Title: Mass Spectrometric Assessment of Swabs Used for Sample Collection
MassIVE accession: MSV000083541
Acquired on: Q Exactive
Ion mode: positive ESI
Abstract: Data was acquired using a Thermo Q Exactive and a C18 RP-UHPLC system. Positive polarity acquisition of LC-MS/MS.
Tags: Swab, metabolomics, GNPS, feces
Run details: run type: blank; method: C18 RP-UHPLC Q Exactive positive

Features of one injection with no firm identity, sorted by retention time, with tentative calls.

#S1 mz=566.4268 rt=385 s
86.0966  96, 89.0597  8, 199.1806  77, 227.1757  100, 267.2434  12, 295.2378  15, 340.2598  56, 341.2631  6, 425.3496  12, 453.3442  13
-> [M+H]+ of C30H55N5O5; a weak lead is Viscumamide, CCC(C)C1NC(=O)C(CC(C)C)NC(=O)C(C(C)CC)NC(=O)C(CC(C)C)NC(=O)C(CC(C)C)NC1=O or something close to it. Class: Carboxylic acids and derivatives. Estimated probability 0.51.
Chance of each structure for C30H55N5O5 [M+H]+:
19% CC(C)CC1NC(=O)C(CC(C)C)NC(=O)C(CC(C)C)NC(=O)C(CC(C)C)NC(=O)C(CC(C)C)NC1=O
13% Viscumamide, CCC(C)C1NC(=O)C(CC(C)C)NC(=O)C(C(C)CC)NC(=O)C(CC(C)C)NC(=O)C(CC(C)C)NC1=O
7% Clavatustide C, CCC(C)C1NC(=O)C(CC(C)C)NC(=O)C(CC(C)C)NC(=O)C(CC(C)C)NC(=O)C(C(C)CC)NC1=O
7% Cyclo-(L-Ile-Leu-Leu-Leu-Leu), CCC(C)C1NC(=O)C(CC(C)C)NC(=O)C(CC(C)C)NC(=O)C(CC(C)C)NC(=O)C(CC(C)C)NC1=O
54% other
Peak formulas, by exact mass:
86.0966 C5H12N+
199.1806 C11H23N2O+
227.1757 C12H23N2O2+
267.2434 C16H31N2O+
295.2378 C17H31N2O2+
340.2598 C18H34N3O3+
425.3496 C23H45N4O3+
453.3442 C24H45N4O4+

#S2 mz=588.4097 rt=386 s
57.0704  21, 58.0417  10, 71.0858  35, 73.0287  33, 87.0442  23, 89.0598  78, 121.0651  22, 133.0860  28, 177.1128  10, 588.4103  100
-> [M+Na]+ of C30H55N5O5; a weak lead is Viscumamide, CCC(C)C1NC(=O)C(CC(C)C)NC(=O)C(C(C)CC)NC(=O)C(CC(C)C)NC(=O)C(CC(C)C)NC1=O or something close to it. Class: Carboxylic acids and derivatives. This ion alone may not settle the call. Estimated probability 0.51.
Peak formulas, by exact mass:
57.0704 C4H9+
71.0858 C5H11+
73.0287 C3H5O2+
87.0442 C4H7O2+
121.0651 C8H9O+
588.4103 precursor

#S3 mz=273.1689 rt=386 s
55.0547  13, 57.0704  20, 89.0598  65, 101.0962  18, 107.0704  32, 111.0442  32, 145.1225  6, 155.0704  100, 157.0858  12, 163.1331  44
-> Best ion formula, uncertain: C14H25O5+. Estimated probability 0.83.
Chance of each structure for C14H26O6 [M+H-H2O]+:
14% 6-[2-(2-butoxyethoxy)ethoxy]-6-oxohexanoic acid, CCCCOCCOCCOC(=O)CCCCC(=O)O
86% other
Peak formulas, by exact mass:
55.0547 C4H7+
57.0704 C4H9+
89.0598 C4H9O2+
101.0962 C6H13O+
107.0704 C4H11O3+
111.0442 C6H7O2+
145.1225 C8H17O2+
155.0704 C8H11O3+
157.0858 C8H13O3+
163.1331 C8H19O3+

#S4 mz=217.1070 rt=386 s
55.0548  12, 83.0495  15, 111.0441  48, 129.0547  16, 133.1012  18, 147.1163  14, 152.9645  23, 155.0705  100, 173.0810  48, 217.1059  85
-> C10H17O5+; most likely C10H16O5 as [M+H]+. No structure assigned. Estimated probability 0.77.
Chance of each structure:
30% Lactone G (AA-DEG), O=C1CCCCC(=O)OCCOCCO1 as [M+H]+
17% bis(2-hydroxyethyl) hexanedioate, O=C(CCCCC(=O)OCCO)OCCO as [M+H-H2O]+
53% other
Peak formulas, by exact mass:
55.0548 C4H7+
83.0495 C5H7O+
111.0441 C6H7O2+
129.0547 C6H9O3+ (C4H8O2 lost)
155.0705 C8H11O3+ (C2H6O2 lost)
173.0810 C8H13O4+ (C2H4O lost)
217.1059 precursor

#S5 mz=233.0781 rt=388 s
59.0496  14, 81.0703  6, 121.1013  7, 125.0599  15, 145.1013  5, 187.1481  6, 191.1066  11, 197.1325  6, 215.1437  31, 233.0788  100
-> Reads as inorganic or metal-containing ion. A better scan would help confirm this. Estimated probability 0.78.

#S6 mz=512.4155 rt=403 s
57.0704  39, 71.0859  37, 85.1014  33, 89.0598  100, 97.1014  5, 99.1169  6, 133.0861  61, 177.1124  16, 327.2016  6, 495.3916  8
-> [M+NH4]+ of C26H54O8; a weak lead is Dodecylheptaglycol, CCCCCCCCCCCCOCCOCCOCCOCCOCCOCCOCCO or something close to it. Class: Organooxygen compounds. Estimated probability 0.54.
Chance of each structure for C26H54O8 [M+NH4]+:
54% Dodecylheptaglycol, CCCCCCCCCCCCOCCOCCOCCOCCOCCOCCOCCO
46% other
Peak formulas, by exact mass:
57.0704 C4H9+
71.0859 C5H11+
85.1014 C6H13+
89.0598 C4H9O2+
97.1014 C7H13+
99.1169 C7H15+
133.0861 C6H13O3+
177.1124 C8H17O4+
327.2016 C14H31O8+
495.3916 C26H55O8+ (NH3 lost)

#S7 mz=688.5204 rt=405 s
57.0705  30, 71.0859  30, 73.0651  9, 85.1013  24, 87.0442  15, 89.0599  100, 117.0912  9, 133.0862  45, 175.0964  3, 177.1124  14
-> [M+NH4]+ of C34H70O12; a weak lead is CCCCCCCCCCCCOCCOCCOCCOCCOCCOCCOCCOCCOCCOCCOCCO or something close to it. Class: Organooxygen compounds. Estimated probability 0.57.
Chance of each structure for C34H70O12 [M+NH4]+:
57% CCCCCCCCCCCCOCCOCCOCCOCCOCCOCCOCCOCCOCCOCCOCCO
43% other
Peak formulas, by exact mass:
57.0705 C4H9+
71.0859 C5H11+
73.0651 C4H9O+
85.1013 C6H13+
87.0442 C4H7O2+
89.0599 C4H9O2+
117.0912 C6H13O2+
133.0862 C6H13O3+
177.1124 C8H17O4+

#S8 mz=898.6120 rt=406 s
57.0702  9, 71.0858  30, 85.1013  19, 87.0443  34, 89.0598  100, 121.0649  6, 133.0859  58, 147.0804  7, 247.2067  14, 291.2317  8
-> [M+NH4]+ of C45H84O16; a weak lead is CCCCCCCCCc1ccc(OCCOCCOCCOCCOCCOCCOCCOCCOCCOCCOCCOCCOCCOCCOCCO)cc1 or something close to it. Class: Phenol ethers. Estimated probability 0.52.
Chance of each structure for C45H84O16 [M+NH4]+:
38% CCCCCCCCCc1ccc(OCCOCCOCCOCCOCCOCCOCCOCCOCCOCCOCCOCCOCCOCCOCCO)cc1
6% CCCCCCCCCc1ccccc1OCCOCCOCCOCCOCCOCCOCCOCCOCCOCCOCCOCCOCCOCCOCCO
4% CCC(C)CCC(CC)c1ccc(OCCOCCOCCOCCOCCOCCOCCOCCOCCOCCOCCOCCOCCOCCOCCO)cc1
4% CCCCCCC(C)(C)c1ccc(OCCOCCOCCOCCOCCOCCOCCOCCOCCOCCOCCOCCOCCOCCOCCO)cc1
3% CCCCCC(C)(CC)c1ccc(OCCOCCOCCOCCOCCOCCOCCOCCOCCOCCOCCOCCOCCOCCOCCO)cc1
45% other
Peak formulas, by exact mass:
57.0702 C4H9+
71.0858 C5H11+
85.1013 C6H13+
87.0443 C4H7O2+
89.0598 C4H9O2+
121.0649 C8H9O+
133.0859 C6H13O3+
147.0804 C10H11O+
247.2067 C17H27O+
291.2317 C19H31O2+

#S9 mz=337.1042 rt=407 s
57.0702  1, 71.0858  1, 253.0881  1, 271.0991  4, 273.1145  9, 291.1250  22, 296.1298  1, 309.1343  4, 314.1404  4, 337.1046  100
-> Best ion formula, uncertain: C18H18NaO5+. This ion alone may not settle the call.

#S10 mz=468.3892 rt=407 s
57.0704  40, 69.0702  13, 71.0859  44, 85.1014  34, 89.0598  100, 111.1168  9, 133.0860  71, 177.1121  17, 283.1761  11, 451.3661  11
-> [M+NH4]+ of C24H50O7; a weak lead is Hexaethylene glycol monododecyl ether, CCCCCCCCCCCCOCCOCCOCCOCCOCCOCCO or something close to it. Class: Organooxygen compounds. Estimated probability 0.57.
Chance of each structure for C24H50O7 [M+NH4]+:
57% Hexaethylene glycol monododecyl ether, CCCCCCCCCCCCOCCOCCOCCOCCOCCOCCO
43% other
Peak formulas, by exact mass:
57.0704 C4H9+
69.0702 C5H9+
71.0859 C5H11+
85.1014 C6H13+
111.1168 C8H15+
283.1761 C12H27O7+

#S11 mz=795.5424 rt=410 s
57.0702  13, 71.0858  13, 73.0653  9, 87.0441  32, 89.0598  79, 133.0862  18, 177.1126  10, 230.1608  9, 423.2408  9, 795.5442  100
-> C39H80NaO14+; most likely C39H80O14 as [M+Na]+. No structure assigned. Class: Organooxygen compounds. This ion alone may not settle the call. Estimated probability 0.79.
Peak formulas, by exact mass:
57.0702 C4H9+
71.0858 C5H11+
73.0653 C4H9O+
87.0441 C4H7O2+
89.0598 C4H9O2+
133.0862 C6H13O3+
177.1126 C8H17O4+
795.5442 precursor

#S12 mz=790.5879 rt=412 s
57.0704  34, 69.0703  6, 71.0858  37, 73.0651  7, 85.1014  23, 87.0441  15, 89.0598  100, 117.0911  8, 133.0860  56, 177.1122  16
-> C39H84NO14+; most likely C39H80O14 as [M+NH4]+. No structure assigned. Class: Organooxygen compounds. Estimated probability 0.90.
Chance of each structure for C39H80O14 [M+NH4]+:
26% CCCCCCCCCCCCCOCCOCCOCCOCCOCCOCCOCCOCCOCCOCCOCCOCCOCCO
5% CC(C)CCCCCCCCCCOCCOCCOCCOCCOCCOCCOCCOCCOCCOCCOCCOCCOCCO
69% other
Peak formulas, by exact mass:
57.0704 C4H9+
69.0703 C5H9+
71.0858 C5H11+
73.0651 C4H9O+
85.1014 C6H13+
87.0441 C4H7O2+
89.0598 C4H9O2+
117.0911 C6H13O2+
133.0860 C6H13O3+
177.1122 C8H17O4+

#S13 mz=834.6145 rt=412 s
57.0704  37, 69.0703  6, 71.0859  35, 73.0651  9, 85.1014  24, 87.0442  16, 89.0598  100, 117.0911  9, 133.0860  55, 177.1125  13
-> C41H88NO15+; most likely C41H84O15 as [M+NH4]+. No structure assigned. Class: Organooxygen compounds. Estimated probability 0.83.
Chance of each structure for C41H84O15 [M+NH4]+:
28% CCCCCCCCCCCCCOCCOCCOCCOCCOCCOCCOCCOCCOCCOCCOCCOCCOCCOCCO
6% CC(C)CCCCCCCCCCOCCOCCOCCOCCOCCOCCOCCOCCOCCOCCOCCOCCOCCOCCO
66% other
Peak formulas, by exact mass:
57.0704 C4H9+
69.0703 C5H9+
71.0859 C5H11+
73.0651 C4H9O+
85.1014 C6H13+
87.0442 C4H7O2+
89.0598 C4H9O2+
117.0911 C6H13O2+
133.0860 C6H13O3+
177.1125 C8H17O4+

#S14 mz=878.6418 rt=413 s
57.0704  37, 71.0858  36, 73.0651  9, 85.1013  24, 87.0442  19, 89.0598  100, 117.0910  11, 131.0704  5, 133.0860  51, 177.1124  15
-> [M+NH4]+ of C43H88O16; a weak lead is CCCCCCCCCCCCCOCCOCCOCCOCCOCCOCCOCCOCCOCCOCCOCCOCCOCCOCCOCCO or something close to it. Class: Organooxygen compounds. Estimated probability 0.51.
Chance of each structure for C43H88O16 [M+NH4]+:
28% CCCCCCCCCCCCCOCCOCCOCCOCCOCCOCCOCCOCCOCCOCCOCCOCCOCCOCCOCCO
7% CC(C)CCCCCCCCCCOCCOCCOCCOCCOCCOCCOCCOCCOCCOCCOCCOCCOCCOCCOCCO
65% other
Peak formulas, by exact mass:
57.0704 C4H9+
71.0858 C5H11+
73.0651 C4H9O+
85.1013 C6H13+
87.0442 C4H7O2+
89.0598 C4H9O2+
117.0910 C6H13O2+
131.0704 C6H11O3+
133.0860 C6H13O3+
177.1124 C8H17O4+

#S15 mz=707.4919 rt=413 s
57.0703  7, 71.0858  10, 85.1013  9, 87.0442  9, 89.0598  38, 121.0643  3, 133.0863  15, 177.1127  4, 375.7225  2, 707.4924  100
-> C35H72NaO12+; most likely C35H72O12 as [M+Na]+. No structure assigned. Class: Organooxygen compounds. This ion alone may not settle the call. Estimated probability 0.88.
Peak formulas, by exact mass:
57.0703 C4H9+
71.0858 C5H11+
85.1013 C6H13+
87.0442 C4H7O2+
89.0598 C4H9O2+
121.0643 C8H9O+
133.0863 C6H13O3+
177.1127 C8H17O4+
707.4924 precursor

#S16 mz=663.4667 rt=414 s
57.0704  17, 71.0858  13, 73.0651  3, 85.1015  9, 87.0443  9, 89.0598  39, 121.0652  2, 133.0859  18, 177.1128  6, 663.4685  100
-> Best ion formula, uncertain: C33H68NaO11+. This ion alone may not settle the call. Estimated probability 0.65.
Peak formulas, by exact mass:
57.0704 C4H9+
71.0858 C5H11+
73.0651 C4H9O+
85.1015 C6H13+
87.0443 C4H7O2+
89.0598 C4H9O2+
121.0652 C8H9O+
133.0859 C6H13O3+
177.1128 C8H17O4+
663.4685 precursor

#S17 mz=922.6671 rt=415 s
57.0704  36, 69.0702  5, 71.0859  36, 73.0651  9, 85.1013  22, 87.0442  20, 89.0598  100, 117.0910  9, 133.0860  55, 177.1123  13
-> [M+NH4]+ of C45H92O17; a weak lead is CCCCCCCCCCCCCOCCOCCOCCOCCOCCOCCOCCOCCOCCOCCOCCOCCOCCOCCOCCOCCO or something close to it. Estimated probability 0.51.
Chance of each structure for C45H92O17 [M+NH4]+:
33% CCCCCCCCCCCCCOCCOCCOCCOCCOCCOCCOCCOCCOCCOCCOCCOCCOCCOCCOCCOCCO
9% CC(C)CCCCCCCCCCOCCOCCOCCOCCOCCOCCOCCOCCOCCOCCOCCOCCOCCOCCOCCOCCO
58% other
Peak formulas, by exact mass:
57.0704 C4H9+
69.0702 C5H9+
71.0859 C5H11+
73.0651 C4H9O+
85.1013 C6H13+
87.0442 C4H7O2+
89.0598 C4H9O2+
117.0910 C6H13O2+
133.0860 C6H13O3+
177.1123 C8H17O4+

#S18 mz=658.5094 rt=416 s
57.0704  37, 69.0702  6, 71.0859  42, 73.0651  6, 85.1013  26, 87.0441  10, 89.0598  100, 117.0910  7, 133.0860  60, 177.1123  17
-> [M+NH4]+ of C33H68O11; a weak lead is C13-Alcohol-10-ethoxylate, CCCCCCCCCCCCCOCCOCCOCCOCCOCCOCCOCCOCCOCCOCCO or something close to it. Class: Organooxygen compounds. Estimated probability 0.53.
Chance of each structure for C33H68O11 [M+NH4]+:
38% C13-Alcohol-10-ethoxylate, CCCCCCCCCCCCCOCCOCCOCCOCCOCCOCCOCCOCCOCCOCCO
4% CC(C)CCCCCCCCCCOCCOCCOCCOCCOCCOCCOCCOCCOCCOCCO
58% other
Peak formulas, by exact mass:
57.0704 C4H9+
69.0702 C5H9+
71.0859 C5H11+
73.0651 C4H9O+
85.1013 C6H13+
87.0441 C4H7O2+
89.0598 C4H9O2+
117.0910 C6H13O2+
133.0860 C6H13O3+
177.1123 C8H17O4+

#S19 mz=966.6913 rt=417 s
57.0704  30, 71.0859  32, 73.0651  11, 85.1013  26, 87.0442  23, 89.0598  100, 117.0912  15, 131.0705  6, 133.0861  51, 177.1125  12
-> [M+NH4]+ of C47H96O18; a weak lead is CCCCCCCCCCCCCOCCOCCOCCOCCOCCOCCOCCOCCOCCOCCOCCOCCOCCOCCOCCOCCOCCO or something close to it. Estimated probability 0.51.
Chance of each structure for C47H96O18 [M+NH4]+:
28% CCCCCCCCCCCCCOCCOCCOCCOCCOCCOCCOCCOCCOCCOCCOCCOCCOCCOCCOCCOCCOCCO
15% CC(C)CCCCCCCCCCOCCOCCOCCOCCOCCOCCOCCOCCOCCOCCOCCOCCOCCOCCOCCOCCOCCO
57% other
Peak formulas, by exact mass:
57.0704 C4H9+
71.0859 C5H11+
73.0651 C4H9O+
85.1013 C6H13+
87.0442 C4H7O2+
89.0598 C4H9O2+
117.0912 C6H13O2+
131.0705 C6H11O3+
133.0861 C6H13O3+
177.1125 C8H17O4+

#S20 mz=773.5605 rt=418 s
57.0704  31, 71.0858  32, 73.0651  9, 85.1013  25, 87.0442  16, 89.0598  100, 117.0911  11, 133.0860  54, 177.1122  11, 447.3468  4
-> C39H81O14+; most likely C39H80O14 as [M+H]+. No structure assigned. Class: Organooxygen compounds. Estimated probability 0.82.
Chance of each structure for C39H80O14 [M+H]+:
29% CCCCCCCCCCCCCOCCOCCOCCOCCOCCOCCOCCOCCOCCOCCOCCOCCOCCO
4% CC(C)CCCCCCCCCCOCCOCCOCCOCCOCCOCCOCCOCCOCCOCCOCCOCCOCCO
67% other
Peak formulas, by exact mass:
57.0704 C4H9+
71.0858 C5H11+
73.0651 C4H9O+
85.1013 C6H13+
87.0442 C4H7O2+
89.0598 C4H9O2+
117.0911 C6H13O2+
133.0860 C6H13O3+
177.1122 C8H17O4+

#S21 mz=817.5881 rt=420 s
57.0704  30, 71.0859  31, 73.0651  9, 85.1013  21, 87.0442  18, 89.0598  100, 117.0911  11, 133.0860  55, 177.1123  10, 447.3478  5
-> C41H85O15+; most likely C41H84O15 as [M+H]+. No structure assigned. Class: Organooxygen compounds. Estimated probability 0.80.
Chance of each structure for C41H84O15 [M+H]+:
30% CCCCCCCCCCCCCOCCOCCOCCOCCOCCOCCOCCOCCOCCOCCOCCOCCOCCOCCO
5% CC(C)CCCCCCCCCCOCCOCCOCCOCCOCCOCCOCCOCCOCCOCCOCCOCCOCCOCCO
65% other
Peak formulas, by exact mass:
57.0704 C4H9+
71.0859 C5H11+
73.0651 C4H9O+
85.1013 C6H13+
87.0442 C4H7O2+
89.0598 C4H9O2+
117.0911 C6H13O2+
133.0860 C6H13O3+
177.1123 C8H17O4+
447.3478 C28H47O4+

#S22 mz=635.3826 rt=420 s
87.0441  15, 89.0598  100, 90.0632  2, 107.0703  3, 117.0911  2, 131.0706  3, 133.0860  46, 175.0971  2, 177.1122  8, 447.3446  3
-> [M+H]+ of C28H58O15; probably HO-PEG14-OH, OCCOCCOCCOCCOCCOCCOCCOCCOCCOCCOCCOCCOCCOCCO or a near isomer. Class: Organooxygen compounds. Estimated probability 0.81.
Chance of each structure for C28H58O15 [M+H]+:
42% HO-PEG14-OH, OCCOCCOCCOCCOCCOCCOCCOCCOCCOCCOCCOCCOCCOCCO
58% other
Peak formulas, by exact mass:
87.0441 C4H7O2+
89.0598 C4H9O2+
133.0860 C6H13O3+
177.1122 C8H17O4+

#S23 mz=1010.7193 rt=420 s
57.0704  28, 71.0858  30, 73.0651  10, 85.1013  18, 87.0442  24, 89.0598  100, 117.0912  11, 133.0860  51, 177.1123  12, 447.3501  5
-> C49H104NO19+; most likely C49H100O19 as [M+NH4]+. No structure assigned. Estimated probability 0.84.
Chance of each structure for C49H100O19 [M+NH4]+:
18% CCCCCCCCCCCCCOCCOCCOCCOCCOCCOCCOCCOCCOCCOCCOCCOCCOCCOCCOCCOCCOCCOCCO
5% CC(C)CCCCCCCCCCOCCOCCOCCOCCOCCOCCOCCOCCOCCOCCOCCOCCOCCOCCOCCOCCOCCOCCO
77% other
Peak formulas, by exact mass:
57.0704 C4H9+
71.0858 C5H11+
73.0651 C4H9O+
85.1013 C6H13+
87.0442 C4H7O2+
89.0598 C4H9O2+
117.0912 C6H13O2+
133.0860 C6H13O3+
177.1123 C8H17O4+

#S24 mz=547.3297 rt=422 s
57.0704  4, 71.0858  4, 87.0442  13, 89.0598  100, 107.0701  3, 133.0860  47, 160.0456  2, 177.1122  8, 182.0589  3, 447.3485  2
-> [M+H]+ of C24H50O13; probably dodecaethylene glycol, OCCOCCOCCOCCOCCOCCOCCOCCOCCOCCOCCOCCO or a near isomer. Class: Organooxygen compounds. Estimated probability 0.81.
Chance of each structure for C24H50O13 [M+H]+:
42% dodecaethylene glycol, OCCOCCOCCOCCOCCOCCOCCOCCOCCOCCOCCOCCO
58% other
Peak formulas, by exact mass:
87.0442 C4H7O2+
89.0598 C4H9O2+
133.0860 C6H13O3+
177.1122 C8H17O4+

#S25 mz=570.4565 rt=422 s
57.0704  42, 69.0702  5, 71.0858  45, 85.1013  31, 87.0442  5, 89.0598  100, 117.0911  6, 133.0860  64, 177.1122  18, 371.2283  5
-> [M+NH4]+ of C29H60O9; a weak lead is CCCCCCCCCCCCCOCCOCCOCCOCCOCCOCCOCCOCCO or something close to it. Class: Organooxygen compounds. Estimated probability 0.52.
Chance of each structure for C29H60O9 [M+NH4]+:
41% CCCCCCCCCCCCCOCCOCCOCCOCCOCCOCCOCCOCCO
10% CC(C)CCCCCCCCCCOCCOCCOCCOCCOCCOCCOCCOCCO
49% other
Peak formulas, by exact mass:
57.0704 C4H9+
69.0702 C5H9+
71.0858 C5H11+
85.1013 C6H13+
87.0442 C4H7O2+
89.0598 C4H9O2+
117.0911 C6H13O2+
133.0860 C6H13O3+
177.1122 C8H17O4+
371.2283 C16H35O9+

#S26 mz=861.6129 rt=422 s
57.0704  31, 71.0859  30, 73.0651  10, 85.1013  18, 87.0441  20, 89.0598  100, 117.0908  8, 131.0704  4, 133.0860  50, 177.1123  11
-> [M+H]+ of C43H88O16; a weak lead is CCCCCCCCCCCCCOCCOCCOCCOCCOCCOCCOCCOCCOCCOCCOCCOCCOCCOCCOCCO or something close to it. Class: Organooxygen compounds. Estimated probability 0.58.
Chance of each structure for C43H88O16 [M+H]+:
58% CCCCCCCCCCCCCOCCOCCOCCOCCOCCOCCOCCOCCOCCOCCOCCOCCOCCOCCOCCO
12% CC(C)CCCCCCCCCCOCCOCCOCCOCCOCCOCCOCCOCCOCCOCCOCCOCCOCCOCCOCCO
30% other
Peak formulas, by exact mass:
57.0704 C4H9+
71.0859 C5H11+
73.0651 C4H9O+
85.1013 C6H13+
87.0441 C4H7O2+
89.0598 C4H9O2+
117.0908 C6H13O2+
131.0704 C6H11O3+
133.0860 C6H13O3+
177.1123 C8H17O4+

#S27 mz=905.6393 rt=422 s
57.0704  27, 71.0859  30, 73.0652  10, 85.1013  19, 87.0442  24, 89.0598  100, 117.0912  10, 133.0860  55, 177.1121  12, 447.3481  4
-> Best ion formula, uncertain: C45H93O17+. Estimated probability 0.58.
Chance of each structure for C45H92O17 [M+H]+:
30% CCCCCCCCCCCCCOCCOCCOCCOCCOCCOCCOCCOCCOCCOCCOCCOCCOCCOCCOCCOCCO
70% other
Peak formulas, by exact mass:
57.0704 C4H9+
71.0859 C5H11+
73.0652 C4H9O+
85.1013 C6H13+
87.0442 C4H7O2+
89.0598 C4H9O2+
117.0912 C6H13O2+
133.0860 C6H13O3+
177.1121 C8H17O4+
447.3481 C28H47O4+

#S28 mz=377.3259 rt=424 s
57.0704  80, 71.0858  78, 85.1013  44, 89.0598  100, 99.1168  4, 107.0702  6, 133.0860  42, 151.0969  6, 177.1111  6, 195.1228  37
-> [M+H]+ of C21H44O5; a weak lead is 2-[2-[2-(2-tridecoxyethoxy)ethoxy]ethoxy]ethanol, CCCCCCCCCCCCCOCCOCCOCCOCCO or something close to it. Class: Organooxygen compounds. Estimated probability 0.58.
Chance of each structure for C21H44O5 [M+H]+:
58% 2-[2-[2-(2-tridecoxyethoxy)ethoxy]ethoxy]ethanol, CCCCCCCCCCCCCOCCOCCOCCOCCO
42% other
Peak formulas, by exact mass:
57.0704 C4H9+
71.0858 C5H11+
85.1013 C6H13+
99.1168 C7H15+
107.0702 C4H11O3+
151.0969 C6H15O4+
195.1228 C8H19O5+

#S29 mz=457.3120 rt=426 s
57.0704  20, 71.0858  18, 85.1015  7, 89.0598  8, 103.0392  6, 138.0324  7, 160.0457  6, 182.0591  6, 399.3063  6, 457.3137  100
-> Best ion formula, uncertain: C23H46NaO7+. This ion alone may not settle the call. Estimated probability 0.63.
Peak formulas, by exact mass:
57.0704 C4H9+
71.0858 C5H11+
85.1015 C6H13+
89.0598 C4H9O2+
103.0392 C4H7O3+
457.3137 precursor

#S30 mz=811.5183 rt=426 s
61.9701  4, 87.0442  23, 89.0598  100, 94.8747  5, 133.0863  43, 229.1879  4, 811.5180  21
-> Best ion formula, uncertain: C39H80KO14+. This ion alone may not settle the call. Estimated probability 0.74.
Peak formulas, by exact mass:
87.0442 C4H7O2+
89.0598 C4H9O2+
133.0863 C6H13O3+
811.5180 precursor

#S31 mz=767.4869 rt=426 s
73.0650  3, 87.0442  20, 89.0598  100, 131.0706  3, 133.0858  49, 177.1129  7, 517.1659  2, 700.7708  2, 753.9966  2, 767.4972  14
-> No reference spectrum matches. No formula scored well. By mass alone: 133.0858 C6H13O3+, 89.0598 C4H9O2+, 87.0442 C4H7O2+. Often a marker: 133.0858 (polyethylene glycol unit), 89.0598 (polyethylene glycol unit); isomers are possible.

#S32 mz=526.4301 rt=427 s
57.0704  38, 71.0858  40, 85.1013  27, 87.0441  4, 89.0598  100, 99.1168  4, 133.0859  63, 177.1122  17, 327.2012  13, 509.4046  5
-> [M+NH4]+ of C27H56O8; a weak lead is CCCCCCCCCCCCCOCCOCCOCCOCCOCCOCCOCCO or something close to it. Class: Organooxygen compounds. Estimated probability 0.69.
Chance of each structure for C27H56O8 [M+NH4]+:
69% CCCCCCCCCCCCCOCCOCCOCCOCCOCCOCCOCCO
4% CC(C)CCCCCCCCCCOCCOCCOCCOCCOCCOCCOCCO
27% other
Peak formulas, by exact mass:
57.0704 C4H9+
71.0858 C5H11+
85.1013 C6H13+
327.2012 C14H31O8+
509.4046 C27H57O8+ (NH3 lost)

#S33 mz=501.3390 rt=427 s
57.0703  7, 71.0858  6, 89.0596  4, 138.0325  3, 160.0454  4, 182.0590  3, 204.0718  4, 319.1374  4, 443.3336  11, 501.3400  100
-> [M+Na]+ of C25H50O8; a weak lead is CCCCCCCCCCCCCOCCOCCOCCOCCOCCOCC(=O)O or something close to it. Class: Carboxylic acids and derivatives. Estimated probability 0.70.
Chance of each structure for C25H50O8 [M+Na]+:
70% CCCCCCCCCCCCCOCCOCCOCCOCCOCCOCC(=O)O
30% other
Peak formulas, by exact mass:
57.0703 C4H9+
71.0858 C5H11+
89.0596 C4H9O2+
319.1374 C12H24NaO8+
443.3336 C23H48NaO6+ (C2H2O2 lost)
501.3400 precursor

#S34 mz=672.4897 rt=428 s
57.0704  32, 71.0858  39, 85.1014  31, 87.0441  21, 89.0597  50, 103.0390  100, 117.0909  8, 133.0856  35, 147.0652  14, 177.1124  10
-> [M+NH4]+ of C33H66O12; a weak lead is CCCCCCCCCCCCCOCCOCCOCCOCCOCCOCCOCCOCCOCCOCC(=O)O or something close to it. Class: Carboxylic acids and derivatives. Estimated probability 0.53.
Chance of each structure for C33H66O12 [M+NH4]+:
53% CCCCCCCCCCCCCOCCOCCOCCOCCOCCOCCOCCOCCOCCOCC(=O)O
47% other
Peak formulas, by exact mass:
57.0704 C4H9+
71.0858 C5H11+
85.1014 C6H13+
87.0441 C4H7O2+
89.0597 C4H9O2+
103.0390 C4H7O3+
117.0909 C6H13O2+
133.0856 C6H13O3+
147.0652 C6H11O4+
177.1124 C8H17O4+
